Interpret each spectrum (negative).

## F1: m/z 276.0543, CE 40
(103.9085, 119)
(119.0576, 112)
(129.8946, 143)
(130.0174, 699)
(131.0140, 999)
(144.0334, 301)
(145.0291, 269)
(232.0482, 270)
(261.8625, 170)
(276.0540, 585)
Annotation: No formula scored well. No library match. Retention time: 10.9 min.

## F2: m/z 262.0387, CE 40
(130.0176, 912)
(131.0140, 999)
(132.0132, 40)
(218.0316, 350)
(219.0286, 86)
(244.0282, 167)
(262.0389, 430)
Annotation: Likely metal adduct ion. Retention time: 11.0 min.

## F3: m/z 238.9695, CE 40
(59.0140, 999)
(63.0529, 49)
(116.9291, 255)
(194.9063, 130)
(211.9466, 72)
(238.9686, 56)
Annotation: Ranked ion formulas (unconfirmed): C6H7O6S2- 0.40. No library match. Retention time: 11.1 min.

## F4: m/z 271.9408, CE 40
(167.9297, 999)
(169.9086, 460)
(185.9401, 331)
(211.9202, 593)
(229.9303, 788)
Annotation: Likely inorganic or metal-containing ion. Retention time: 11.0 min.

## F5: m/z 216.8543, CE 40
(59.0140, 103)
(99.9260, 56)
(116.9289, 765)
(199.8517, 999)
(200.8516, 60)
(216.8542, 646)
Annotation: Likely inorganic or metal-containing ion. Retention time: 11.0 min.

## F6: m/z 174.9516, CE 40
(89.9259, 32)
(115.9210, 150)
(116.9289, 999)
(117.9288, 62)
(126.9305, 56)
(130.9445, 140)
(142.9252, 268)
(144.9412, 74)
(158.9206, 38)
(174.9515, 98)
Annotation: Likely inorganic or metal-containing ion. Retention time: 10.9 min.

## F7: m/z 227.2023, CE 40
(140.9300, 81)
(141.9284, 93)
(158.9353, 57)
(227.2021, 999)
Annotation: Ion formula C14H27O2-; adduct and structure open. Retention time: 11.2 min.

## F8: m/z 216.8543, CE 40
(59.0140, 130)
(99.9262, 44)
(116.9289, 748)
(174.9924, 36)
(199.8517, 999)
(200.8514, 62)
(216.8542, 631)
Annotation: Likely inorganic or metal-containing ion. Retention time: 11.1 min.

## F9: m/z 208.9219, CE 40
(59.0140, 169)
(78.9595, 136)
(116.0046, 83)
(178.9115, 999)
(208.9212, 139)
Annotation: Likely inorganic or metal-containing ion. This scan alone may not settle the call. The spectrum may be mixed. Retention time: 11.0 min.

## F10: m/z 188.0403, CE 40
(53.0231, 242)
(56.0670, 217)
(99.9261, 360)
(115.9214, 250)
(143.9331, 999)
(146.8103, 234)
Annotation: Likely inorganic or metal-containing ion. This scan alone may not settle the call. Retention time: 11.2 min.

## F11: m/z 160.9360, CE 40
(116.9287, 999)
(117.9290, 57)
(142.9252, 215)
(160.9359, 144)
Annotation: Likely inorganic or metal-containing ion. Retention time: 11.2 min.

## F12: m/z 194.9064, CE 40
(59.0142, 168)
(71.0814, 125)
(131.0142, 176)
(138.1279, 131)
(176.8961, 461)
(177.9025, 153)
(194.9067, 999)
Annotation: Likely inorganic or metal-containing ion. The spectrum may be mixed. Retention time: 10.9 min.

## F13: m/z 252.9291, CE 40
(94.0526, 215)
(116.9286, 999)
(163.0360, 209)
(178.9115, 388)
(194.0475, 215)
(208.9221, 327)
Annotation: Likely inorganic or metal-containing ion. The spectrum may be mixed. Retention time: 11.0 min.

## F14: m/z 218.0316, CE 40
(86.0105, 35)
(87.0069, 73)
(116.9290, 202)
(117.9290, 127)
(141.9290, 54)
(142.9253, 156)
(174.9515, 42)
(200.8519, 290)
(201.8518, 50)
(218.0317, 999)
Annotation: Likely inorganic or metal-containing ion. Retention time: 11.0 min.

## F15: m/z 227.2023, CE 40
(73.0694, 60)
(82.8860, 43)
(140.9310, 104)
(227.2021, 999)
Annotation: Ion C14H27O2-, likely [M-H]- of C14H28O2; structure open. Retention time: 10.9 min.

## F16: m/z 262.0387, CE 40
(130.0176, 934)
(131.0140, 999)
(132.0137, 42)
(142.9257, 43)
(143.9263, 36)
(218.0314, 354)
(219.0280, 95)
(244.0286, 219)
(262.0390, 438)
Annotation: Likely metal adduct ion. Retention time: 11.2 min.

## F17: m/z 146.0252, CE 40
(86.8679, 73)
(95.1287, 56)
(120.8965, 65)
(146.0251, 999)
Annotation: Ion C8H4NO2-, likely [M-H]- of C8H5NO2; structure open. Retention time: 11.2 min.

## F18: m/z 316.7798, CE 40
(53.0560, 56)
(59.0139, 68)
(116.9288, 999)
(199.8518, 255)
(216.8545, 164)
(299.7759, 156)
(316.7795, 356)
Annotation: Likely inorganic or metal-containing ion. Retention time: 11.1 min.

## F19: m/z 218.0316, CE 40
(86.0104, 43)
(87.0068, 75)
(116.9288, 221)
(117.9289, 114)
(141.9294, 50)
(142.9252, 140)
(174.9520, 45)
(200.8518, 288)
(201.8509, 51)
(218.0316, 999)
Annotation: Likely inorganic or metal-containing ion. Retention time: 11.2 min.

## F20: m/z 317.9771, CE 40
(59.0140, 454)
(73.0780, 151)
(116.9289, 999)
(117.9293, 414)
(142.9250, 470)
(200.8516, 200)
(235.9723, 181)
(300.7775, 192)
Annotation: Likely inorganic or metal-containing ion. The spectrum may be mixed. Retention time: 11.2 min.

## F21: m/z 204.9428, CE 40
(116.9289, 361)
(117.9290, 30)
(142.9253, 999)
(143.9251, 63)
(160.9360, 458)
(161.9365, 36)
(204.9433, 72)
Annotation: Likely inorganic or metal-containing ion. Retention time: 11.2 min.

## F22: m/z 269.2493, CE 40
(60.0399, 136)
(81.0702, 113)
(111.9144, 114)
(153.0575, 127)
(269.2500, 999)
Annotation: Ion formula C17H33O2-; adduct and structure open. Retention time: 10.9 min.

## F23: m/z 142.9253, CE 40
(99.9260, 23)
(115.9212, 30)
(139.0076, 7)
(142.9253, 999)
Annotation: Ion formula probably C3BrN2-. This scan alone may not settle the call. Retention time: 11.2 min.

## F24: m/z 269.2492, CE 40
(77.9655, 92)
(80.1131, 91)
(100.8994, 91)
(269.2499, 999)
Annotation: Ion formula C17H33O2-; adduct and structure open. Retention time: 11.1 min.

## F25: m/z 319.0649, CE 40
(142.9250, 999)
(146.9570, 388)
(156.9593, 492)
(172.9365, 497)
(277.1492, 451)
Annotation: Likely inorganic or metal-containing ion. Retention time: 11.0 min.

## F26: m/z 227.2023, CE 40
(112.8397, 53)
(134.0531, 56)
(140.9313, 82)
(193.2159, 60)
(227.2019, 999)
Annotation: Ion formula C14H27O2-; adduct and structure open. Retention time: 11.1 min.

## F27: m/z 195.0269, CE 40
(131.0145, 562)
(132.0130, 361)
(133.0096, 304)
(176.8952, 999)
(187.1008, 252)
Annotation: Likely inorganic or metal-containing ion. This scan alone may not settle the call. Retention time: 11.0 min.

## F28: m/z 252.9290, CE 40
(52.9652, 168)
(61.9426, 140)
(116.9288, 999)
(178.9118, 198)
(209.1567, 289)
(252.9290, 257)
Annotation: Likely inorganic or metal-containing ion. This scan alone may not settle the call. The spectrum may be mixed. Retention time: 11.2 min.

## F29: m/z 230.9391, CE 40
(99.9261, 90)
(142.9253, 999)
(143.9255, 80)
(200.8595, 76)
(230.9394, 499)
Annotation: Likely inorganic or metal-containing ion. Retention time: 11.1 min.

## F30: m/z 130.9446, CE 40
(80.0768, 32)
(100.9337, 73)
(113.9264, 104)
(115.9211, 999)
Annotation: Likely inorganic or metal-containing ion. Retention time: 11.0 min.

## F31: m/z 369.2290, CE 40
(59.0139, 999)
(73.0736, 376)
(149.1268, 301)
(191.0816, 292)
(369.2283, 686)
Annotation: Ion formula probably C20H33O6-. Retention time: 11.2 min.
Assigned peaks: 59.0139 = C2H3O2- | 369.2283 = precursor
Possible structures for C19H32O4 [M+HCOO]- (probability): 1-Acetoxy-2-hydroxy-16-heptadecyn-4-one, C#CCCCCCCCCCCCC(=O)CC(O)COC(C)=O 0.30 | none of these 0.70

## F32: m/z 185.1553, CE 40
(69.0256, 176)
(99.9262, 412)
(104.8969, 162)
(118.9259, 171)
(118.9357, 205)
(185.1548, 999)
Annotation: Ion formula C11H21O2-; adduct and structure open. Retention time: 10.9 min.

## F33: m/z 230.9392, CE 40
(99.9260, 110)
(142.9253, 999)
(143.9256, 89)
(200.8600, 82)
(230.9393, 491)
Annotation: Likely inorganic or metal-containing ion. Retention time: 10.9 min.

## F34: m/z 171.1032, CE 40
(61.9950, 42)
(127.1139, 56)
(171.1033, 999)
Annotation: Ion formula C9H15O3-; adduct and structure open. This scan alone may not settle the call. Retention time: 11.1 min.
Assigned peaks: 127.1139 = C8H15O- loss of CO2 | 171.1033 = precursor

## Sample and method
Sample origin: Mus musculus
Acquired on: Thermo Q Exactive HF hybrid Orbitrap
Preparation in this study: Cortex ground in liquid nitrogen, extracted with 80% methanol, diluted to 53% methanol, centrifuged. Reversed-phase UHPLC (Hypersil GOLD aQ) on Q Exactive HF, positive and negative modes; Compound Discoverer 3.1.
Run details: material: anterior cingulate cortex; genotype: FMR1 knockout; sample source: Anterior Cingulate Cortex; treatment: KO
Study: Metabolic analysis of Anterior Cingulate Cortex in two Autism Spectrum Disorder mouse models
